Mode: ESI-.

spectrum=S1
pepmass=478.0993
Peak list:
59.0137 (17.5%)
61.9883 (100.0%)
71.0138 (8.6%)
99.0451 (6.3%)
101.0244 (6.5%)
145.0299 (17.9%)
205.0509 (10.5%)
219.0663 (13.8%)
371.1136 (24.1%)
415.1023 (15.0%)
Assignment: Low-mass fragments fit 101.0244 C4H5O3-, 99.0451 C5H7O2-, 71.0138 C3H3O2-, 59.0137 C2H3O2-. Collision energy 27.5.

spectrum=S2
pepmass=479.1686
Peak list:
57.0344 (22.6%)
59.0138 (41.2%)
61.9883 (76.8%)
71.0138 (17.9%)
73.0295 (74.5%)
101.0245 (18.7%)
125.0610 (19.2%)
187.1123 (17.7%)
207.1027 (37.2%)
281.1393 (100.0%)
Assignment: Likely magnesium adduct ion: MgC18H33NO10S-. Collision energy 27.5.

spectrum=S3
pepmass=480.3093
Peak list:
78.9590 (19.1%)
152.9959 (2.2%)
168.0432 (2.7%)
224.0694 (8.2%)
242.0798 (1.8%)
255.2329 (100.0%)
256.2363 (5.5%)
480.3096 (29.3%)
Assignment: C23H47NO7P-; most likely C23H48NO7P as [M-H]-. No structure assigned. Likely class: Glycerophospholipids. Collision energy 27.5.
Peaks:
- m/z 78.9590 O3P-
- m/z 224.0694 C7H15NO5P-
- m/z 255.2329 C16H31O2-
- m/z 480.3096 precursor
Ranked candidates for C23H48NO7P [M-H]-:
- CCCCCCCCCCCCCCCC(=O)OCC(O)COP(=O)(O)OCCN(C)C 30%
- not listed 70%

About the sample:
Organism listed for the study: Pinellia ternata
Instrument: Q Exactive
Dataset: Reference metabolome of Pinellia ternata, several tissues, redundant spectra removed
